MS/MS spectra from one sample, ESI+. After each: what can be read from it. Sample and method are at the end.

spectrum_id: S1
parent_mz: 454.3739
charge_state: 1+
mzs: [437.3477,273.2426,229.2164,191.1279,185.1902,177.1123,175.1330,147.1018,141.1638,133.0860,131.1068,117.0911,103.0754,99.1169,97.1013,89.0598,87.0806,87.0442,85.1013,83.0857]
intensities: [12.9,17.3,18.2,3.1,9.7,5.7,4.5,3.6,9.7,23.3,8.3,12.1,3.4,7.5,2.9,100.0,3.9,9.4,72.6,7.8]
ann: ["C23H49O7+ loss of NH3",null,"C14H29O2+",null,"C12H25O+","C8H17O4+","C9H19O3+",null,"C10H21+","C6H13O3+","C7H15O2+","C6H13O2+",null,"C7H15+",null,"C4H9O2+",null,"C4H7O2+","C6H13+","C6H11+"]
Call: [M+NH4]+ of C23H48O7; a weak lead is CCCCCCCCCCCOCCOCCOCCOCCOCCOCCO or something close to it. Class: Organooxygen compounds. Elutes at 10.6 min.

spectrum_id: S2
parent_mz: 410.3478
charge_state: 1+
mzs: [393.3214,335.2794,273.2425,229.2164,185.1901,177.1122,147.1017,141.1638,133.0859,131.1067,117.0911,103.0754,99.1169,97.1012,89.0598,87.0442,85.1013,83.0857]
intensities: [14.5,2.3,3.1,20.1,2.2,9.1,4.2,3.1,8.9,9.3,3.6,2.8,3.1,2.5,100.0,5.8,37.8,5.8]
ann: ["C21H45O6+ loss of NH3",null,null,null,null,null,"C7H15O3+",null,null,"C7H15O2+",null,null,null,null,null,"C4H7O2+","C6H13+","C6H11+"]
Call: [M+NH4]+ of C21H44O6; a weak lead is 2-[2-[2-[2-(2-undecoxyethoxy)ethoxy]ethoxy]ethoxy]ethanol, CCCCCCCCCCCOCCOCCOCCOCCOCCO or something close to it. Class: Organooxygen compounds. Elutes at 10.6 min.

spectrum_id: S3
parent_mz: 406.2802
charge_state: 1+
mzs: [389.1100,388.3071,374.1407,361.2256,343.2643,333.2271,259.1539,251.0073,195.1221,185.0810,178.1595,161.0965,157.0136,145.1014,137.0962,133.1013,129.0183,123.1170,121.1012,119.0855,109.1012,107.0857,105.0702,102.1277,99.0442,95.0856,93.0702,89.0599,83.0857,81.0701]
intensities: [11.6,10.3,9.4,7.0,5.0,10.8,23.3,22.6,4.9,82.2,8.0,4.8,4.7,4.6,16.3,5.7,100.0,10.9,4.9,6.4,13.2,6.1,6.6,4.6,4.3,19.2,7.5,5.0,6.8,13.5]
ann: [null,null,null,null,null,"C17H33O6+ loss of C3H7NO","C13H23O5+",null,"C8H19O5+","C9H13O4+","C12H20N+","C11H13O+","C6H5O5+","C11H13+","C9H13O+","C10H13+","C5H5O4+","C9H15+","C9H13+","C9H11+","C8H13+","C8H11+","C8H9+",null,"C5H7O2+","C7H11+","C7H9+","C4H9O2+","C6H11+","C6H9+"]
Call: [M+NH4]+ of C20H36O7; a weak lead is CCCCCCOC(=O)C(O)(CC(=O)OCCCC)CC(=O)OCCCC or something close to it. Class: Carboxylic acids and derivatives. Elutes at 10.7 min.
Candidates for C20H36O7 [M+NH4]+, with the chance of each: CCCCCCOC(=O)C(O)(CC(=O)OCCCC)CC(=O)OCCCC: 0.25; CCCCCCOC(=O)CC(O)(CC(=O)OCCCC)C(=O)OCCCC (in silico): 0.10; other: 0.65

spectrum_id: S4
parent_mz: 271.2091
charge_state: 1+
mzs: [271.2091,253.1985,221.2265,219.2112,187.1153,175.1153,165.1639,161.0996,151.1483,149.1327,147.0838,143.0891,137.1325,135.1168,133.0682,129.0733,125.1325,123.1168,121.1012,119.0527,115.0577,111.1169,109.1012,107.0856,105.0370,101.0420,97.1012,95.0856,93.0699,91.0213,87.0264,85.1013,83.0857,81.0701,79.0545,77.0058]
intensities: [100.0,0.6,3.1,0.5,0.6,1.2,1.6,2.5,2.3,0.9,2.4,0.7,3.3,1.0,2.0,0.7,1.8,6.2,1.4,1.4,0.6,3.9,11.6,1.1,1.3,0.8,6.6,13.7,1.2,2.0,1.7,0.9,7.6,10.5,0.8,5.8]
ann: ["precursor","C16H29S+ loss of H2O","C16H29+ loss of H2OS",null,"C10H19OS+ loss of C6H12","C9H19OS+ loss of C7H12","C12H21+","C8H17OS+","C11H19+","C11H17+","C7H15OS+","C8H15S+","C10H17+","C10H15+","C6H13OS+","C7H13S+","C9H17+","C9H15+","C9H13+","C5H11OS+","C6H11S+","C8H15+","C8H13+","C8H11+","C4H9OS+","C5H9S+","C7H13+","C7H11+","C7H9+","C3H7OS+","C4H7S+","C6H13+","C6H11+","C6H9+","C6H7+","C2H5OS+"]
Call: Ion C16H31OS+, likely [M+H]+ of C16H30OS; structure open. Elutes at 10.7 min.

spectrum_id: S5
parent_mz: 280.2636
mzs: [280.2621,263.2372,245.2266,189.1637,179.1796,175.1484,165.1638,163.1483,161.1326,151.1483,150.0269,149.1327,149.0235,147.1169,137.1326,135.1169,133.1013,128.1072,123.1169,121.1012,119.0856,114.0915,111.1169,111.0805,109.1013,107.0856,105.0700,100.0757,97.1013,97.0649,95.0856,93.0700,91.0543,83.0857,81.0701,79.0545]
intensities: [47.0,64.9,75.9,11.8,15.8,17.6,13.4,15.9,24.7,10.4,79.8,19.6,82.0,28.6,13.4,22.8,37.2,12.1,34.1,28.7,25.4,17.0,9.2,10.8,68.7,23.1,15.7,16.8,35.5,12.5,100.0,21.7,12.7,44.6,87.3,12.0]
ann: ["precursor","C18H31O+ loss of NH3","C18H29+ loss of H2O + NH3",null,"C13H23+",null,"C12H21+","C12H19+",null,"C11H19+",null,"C11H17+",null,"C11H15+","C10H17+","C10H15+","C10H13+","C7H14NO+","C9H15+","C9H13+","C9H11+","C6H12NO+","C8H15+","C7H11O+","C8H13+","C8H11+","C8H9+","C5H10NO+","C7H13+","C6H9O+","C7H11+","C7H9+","C7H7+","C6H11+","C6H9+","C6H7+"]
Call: A weak lead: FA 18:2 amide, C18H33NO, [M+H]+. Elutes at 10.7 min.

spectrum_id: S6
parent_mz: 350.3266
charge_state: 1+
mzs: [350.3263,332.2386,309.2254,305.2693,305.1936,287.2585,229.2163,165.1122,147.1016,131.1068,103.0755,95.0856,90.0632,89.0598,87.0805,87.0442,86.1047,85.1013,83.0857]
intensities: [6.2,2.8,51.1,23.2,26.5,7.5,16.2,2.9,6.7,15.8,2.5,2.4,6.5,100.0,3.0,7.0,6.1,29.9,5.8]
ann: ["precursor",null,null,"C17H37O4+ loss of C2H7N",null,"C17H35O3+ loss of C2H9NO",null,null,"C7H15O3+","C7H15O2+",null,null,null,null,null,"C4H7O2+",null,"C6H13+","C6H11+"]
Call: Tentative composition C19H44NO4+. Elutes at 10.7 min.

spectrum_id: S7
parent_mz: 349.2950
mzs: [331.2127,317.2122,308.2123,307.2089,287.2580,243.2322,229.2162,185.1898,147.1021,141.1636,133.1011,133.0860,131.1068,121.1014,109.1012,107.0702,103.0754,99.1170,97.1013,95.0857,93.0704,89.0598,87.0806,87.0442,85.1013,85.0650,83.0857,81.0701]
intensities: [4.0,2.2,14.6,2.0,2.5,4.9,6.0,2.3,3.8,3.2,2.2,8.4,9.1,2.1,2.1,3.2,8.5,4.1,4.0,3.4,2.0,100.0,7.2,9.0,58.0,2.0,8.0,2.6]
ann: [null,null,null,null,null,"C15H31O2+","C14H29O2+",null,null,null,null,null,"C7H15O2+",null,null,null,"C5H11O2+","C7H15+","C7H13+",null,null,null,"C5H11O+","C4H7O2+","C6H13+",null,"C6H11+",null]
Call: Ion C19H41O5+, likely [M+H]+ of C19H40O5; structure open. Class: Organooxygen compounds. Elutes at 10.7 min.
Candidates for C19H40O5 [M+H]+, with the chance of each: CCCCCCCCCCOCCOCCOCCOCC(C)O (in silico): 0.08; CCCCCCCCCCOCC(C)OCCOCCOCCO (in silico): 0.03; CCCCCCCCCCOCCOCCOCCOCCCO (in silico): 0.03; other: 0.86

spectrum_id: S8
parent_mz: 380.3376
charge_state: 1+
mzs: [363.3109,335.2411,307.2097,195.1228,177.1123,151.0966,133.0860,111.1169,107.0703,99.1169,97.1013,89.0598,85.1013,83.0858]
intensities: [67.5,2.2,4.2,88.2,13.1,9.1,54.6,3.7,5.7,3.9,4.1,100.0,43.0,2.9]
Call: Precursor loses NH3 to 363.3109. Low-mass fragments fit 151.0966 C6H15O4+, 133.0860 C6H13O3+, 107.0703 C4H11O3+, 89.0598 C4H9O2+, 85.1013 C6H13+. Possible markers: 133.0860 (polyethylene glycol unit), 89.0598 (polyethylene glycol unit). Elutes at 10.7 min.

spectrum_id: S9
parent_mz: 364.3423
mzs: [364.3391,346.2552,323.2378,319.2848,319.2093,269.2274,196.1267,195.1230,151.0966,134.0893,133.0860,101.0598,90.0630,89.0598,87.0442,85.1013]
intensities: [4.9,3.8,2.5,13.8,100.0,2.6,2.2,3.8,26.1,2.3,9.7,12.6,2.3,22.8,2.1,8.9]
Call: Tentative composition C20H46NO4+. Elutes at 10.8 min.

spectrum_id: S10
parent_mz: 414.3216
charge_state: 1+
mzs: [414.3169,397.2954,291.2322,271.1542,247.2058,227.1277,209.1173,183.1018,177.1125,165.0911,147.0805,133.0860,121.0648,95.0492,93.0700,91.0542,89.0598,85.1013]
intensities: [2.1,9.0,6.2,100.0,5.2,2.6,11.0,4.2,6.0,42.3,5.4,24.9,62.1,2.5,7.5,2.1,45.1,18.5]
ann: ["precursor","C23H41O5+ loss of NH3",null,"C14H23O5+",null,null,"C12H17O3+","C10H15O3+",null,"C10H13O2+","C10H11O+",null,"C8H9O+",null,"C7H9+",null,null,"C6H13+"]
Call: Ion C23H44NO5+, likely [M+NH4]+ of C23H40O5; structure open. Elutes at 10.8 min.
Candidates for C23H40O5 [M+NH4]+, with the chance of each: CCCCCCC(C)(C)c1ccc(OCCOCCOCCOCCO)cc1: 0.30; other: 0.70

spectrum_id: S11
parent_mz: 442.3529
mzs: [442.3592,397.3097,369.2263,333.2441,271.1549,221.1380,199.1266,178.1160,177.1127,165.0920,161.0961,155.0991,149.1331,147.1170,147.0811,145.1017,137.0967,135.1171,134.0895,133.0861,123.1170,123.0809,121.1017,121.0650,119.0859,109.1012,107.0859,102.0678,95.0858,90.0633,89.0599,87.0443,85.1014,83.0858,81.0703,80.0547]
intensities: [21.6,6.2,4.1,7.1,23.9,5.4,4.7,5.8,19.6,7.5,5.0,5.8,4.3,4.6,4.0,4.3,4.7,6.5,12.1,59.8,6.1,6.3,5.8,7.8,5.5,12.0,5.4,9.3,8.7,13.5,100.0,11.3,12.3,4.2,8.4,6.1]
ann: [null,null,null,null,"C14H23O5+",null,null,null,null,"C10H13O2+","C11H13O+",null,"C11H17+","C11H15+","C10H11O+","C11H13+","C9H13O+","C10H15+",null,null,"C9H15+","C8H11O+","C9H13+","C8H9O+","C9H11+","C8H13+","C8H11+",null,"C7H11+",null,null,"C4H7O2+","C6H13+","C6H11+","C6H9+",null]
Call: Ion C25H48NO5+, likely [M+NH4]+ of C25H44O5; structure open. Elutes at 10.8 min.

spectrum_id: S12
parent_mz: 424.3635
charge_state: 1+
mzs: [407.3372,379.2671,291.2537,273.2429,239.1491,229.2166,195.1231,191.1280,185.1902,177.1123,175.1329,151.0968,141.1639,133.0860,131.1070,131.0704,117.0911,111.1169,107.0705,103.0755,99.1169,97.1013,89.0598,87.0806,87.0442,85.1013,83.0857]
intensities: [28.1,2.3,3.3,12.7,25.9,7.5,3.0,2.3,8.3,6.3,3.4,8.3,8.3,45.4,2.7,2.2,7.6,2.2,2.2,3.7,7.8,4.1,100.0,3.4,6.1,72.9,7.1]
ann: ["C22H47O6+ loss of NH3",null,null,null,"C10H23O6+","C14H29O2+",null,null,"C12H25O+",null,null,"C6H15O4+","C10H21+",null,null,null,"C6H13O2+",null,null,null,"C7H15+","C7H13+",null,null,"C4H7O2+","C6H13+","C6H11+"]
Call: [M+NH4]+ of C22H46O6; probably Laureth-5, CCCCCCCCCCCCOCCOCCOCCOCCOCCO or a near isomer. Class: Organooxygen compounds. Elutes at 10.9 min.

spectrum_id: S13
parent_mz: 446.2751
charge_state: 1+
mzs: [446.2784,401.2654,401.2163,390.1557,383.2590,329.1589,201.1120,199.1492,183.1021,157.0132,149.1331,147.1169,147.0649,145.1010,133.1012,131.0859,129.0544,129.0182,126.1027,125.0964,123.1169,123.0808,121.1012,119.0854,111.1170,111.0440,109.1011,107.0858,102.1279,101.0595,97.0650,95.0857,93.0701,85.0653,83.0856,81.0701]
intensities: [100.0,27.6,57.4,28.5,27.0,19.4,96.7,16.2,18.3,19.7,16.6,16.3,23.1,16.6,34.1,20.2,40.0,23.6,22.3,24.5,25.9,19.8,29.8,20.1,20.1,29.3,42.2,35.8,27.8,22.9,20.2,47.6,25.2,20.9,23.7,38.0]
ann: ["precursor",null,"C20H33O8+ loss of C2H7N",null,null,"C16H25O7+","C10H17O4+","C15H19+","C10H15O3+","C6H5O5+","C11H17+","C11H15+","C6H11O4+","C11H13+","C10H13+","C10H11+","C6H9O3+","C5H5O4+",null,"C8H13O+","C9H15+","C8H11O+","C9H13+","C9H11+","C8H15+","C6H7O2+","C8H13+","C8H11+",null,"C5H9O2+","C6H9O+","C7H11+","C7H9+","C5H9O+","C6H11+","C6H9+"]
Call: Tentative composition C22H40NO8+. This scan alone may not settle the call. Elutes at 10.9 min.

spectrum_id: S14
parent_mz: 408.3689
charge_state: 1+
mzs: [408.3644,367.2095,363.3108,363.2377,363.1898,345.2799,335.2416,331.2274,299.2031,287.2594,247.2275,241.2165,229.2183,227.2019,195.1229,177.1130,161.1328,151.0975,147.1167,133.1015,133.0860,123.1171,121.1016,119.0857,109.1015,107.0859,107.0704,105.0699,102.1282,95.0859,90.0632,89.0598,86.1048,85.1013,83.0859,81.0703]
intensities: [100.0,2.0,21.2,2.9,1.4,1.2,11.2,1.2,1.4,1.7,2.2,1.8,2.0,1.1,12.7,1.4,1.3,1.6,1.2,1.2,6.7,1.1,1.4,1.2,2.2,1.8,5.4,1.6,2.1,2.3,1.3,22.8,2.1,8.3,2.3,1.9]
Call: Precursor loses C2H7N to 363.3108. Low-mass fragments fit 161.1328 C12H17+, 151.0975 C7H11N4+, 147.1167 C11H15+, 133.1015 C10H13+, 133.0860 C6H13O3+, 121.1016 C9H13+, 119.0857 C9H11+, 109.1015 C8H13+, 107.0859 C8H11+, 107.0704 C4H11O3+, 105.0699 C8H9+, 102.1282 C6H16N+, 95.0859 C7H11+, 89.0598 C4H9O2+, 85.1013 C6H13+, 83.0859 C6H11+, 81.0703 C6H9+. Possible markers: 133.0860 (polyethylene glycol unit), 89.0598 (polyethylene glycol unit). Elutes at 10.9 min.

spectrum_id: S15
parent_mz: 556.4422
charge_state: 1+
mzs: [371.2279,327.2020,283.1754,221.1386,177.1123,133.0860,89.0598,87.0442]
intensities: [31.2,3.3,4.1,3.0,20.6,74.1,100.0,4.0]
ann: ["C16H35O9+",null,"C12H27O7+",null,"C8H17O4+","C6H13O3+","C4H9O2+",null]
Call: [M+NH4]+ of C28H58O9; probably Octaethylene glycol monododecyl ether, CCCCCCCCCCCCOCCOCCOCCOCCOCCOCCOCCOCCO or a near isomer. Class: Organooxygen compounds. Elutes at 10.9 min.
Candidates for C28H58O9 [M+NH4]+, with the chance of each: Octaethylene glycol monododecyl ether, CCCCCCCCCCCCOCCOCCOCCOCCOCCOCCOCCOCCO: 0.75; other: 0.25

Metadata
Source given for the study: environmental samples
Instrument: Q Exactive
Study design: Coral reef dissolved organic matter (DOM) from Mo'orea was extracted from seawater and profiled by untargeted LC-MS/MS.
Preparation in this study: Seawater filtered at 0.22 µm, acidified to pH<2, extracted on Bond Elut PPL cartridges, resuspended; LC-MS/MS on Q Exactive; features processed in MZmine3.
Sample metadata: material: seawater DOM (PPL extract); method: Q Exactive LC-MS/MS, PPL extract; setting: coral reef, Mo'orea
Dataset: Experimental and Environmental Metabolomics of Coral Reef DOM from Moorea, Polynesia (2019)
